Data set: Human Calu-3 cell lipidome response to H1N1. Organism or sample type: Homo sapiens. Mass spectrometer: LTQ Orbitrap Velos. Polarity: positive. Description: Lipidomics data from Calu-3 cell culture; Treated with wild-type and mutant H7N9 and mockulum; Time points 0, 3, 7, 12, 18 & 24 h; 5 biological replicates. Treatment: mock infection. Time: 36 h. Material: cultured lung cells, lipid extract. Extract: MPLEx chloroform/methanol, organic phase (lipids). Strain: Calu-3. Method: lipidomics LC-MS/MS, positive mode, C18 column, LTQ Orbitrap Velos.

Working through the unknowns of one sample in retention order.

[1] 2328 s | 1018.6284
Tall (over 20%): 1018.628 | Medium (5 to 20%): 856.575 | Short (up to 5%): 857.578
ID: Precursor loses C6H10O5 to 856.575. Tentatively iGb3Cer d18:1/14:0, CCCCCCCCCCCCCC=CC(O)C(COC1OC(CO)C(OC2OC(CO)C(O)C(OC3OC(CO)C(O)C(O)C3O)C2O)C(O)C1O)NC(=O)CCCCCCCCCCCCC or a related isomer (C50H93NO18, [M+Na]+). Likely class: Sphingolipids. (p = 0.52).
Candidates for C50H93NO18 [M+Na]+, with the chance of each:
0.25 CCCCCCCCCCCCCC=CC(O)C(COC1OC(CO)C(OC2OC(CO)C(OC3OC(CO)C(O)C(O)C3O)C(O)C2O)C(O)C1O)NC(=O)CCCCCCCCCCCCC
0.09 iGb3Cer d18:1/14:0, CCCCCCCCCCCCCC=CC(O)C(COC1OC(CO)C(OC2OC(CO)C(O)C(OC3OC(CO)C(O)C(O)C3O)C2O)C(O)C1O)NC(=O)CCCCCCCCCCCCC
0.04 CCCCCCCCCCCCC=CC(O)C(COC1OC(CO)C(OC2OC(CO)C(OC3OC(CO)C(O)C(O)C3O)C(O)C2O)C(O)C1O)NC(=O)CCCCCCCCCCCCCC
0.04 CCCCCCCCCCCC=CC(O)C(COC1OC(CO)C(OC2OC(CO)C(OC3OC(CO)C(O)C(O)C3O)C(O)C2O)C(O)C1O)NC(=O)CCCCCCCCCCCCCCC
0.03 CCCCCCCCCCCCCCCC=CC(O)C(COC1OC(CO)C(OC2OC(CO)C(OC3OC(CO)C(O)C(O)C3O)C(O)C2O)C(O)C1O)NC(=O)CCCCCCCCCCC
0.55 not listed

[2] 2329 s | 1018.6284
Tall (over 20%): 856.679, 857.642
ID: Tentative composition C50H93NNaO18+. This scan alone may not settle the call.

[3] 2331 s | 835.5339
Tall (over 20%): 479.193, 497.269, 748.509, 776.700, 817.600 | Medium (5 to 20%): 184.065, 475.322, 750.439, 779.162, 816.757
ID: Ion formula C43H80O13P+; adduct and structure open. Another ion of the same compound would help confirm this.
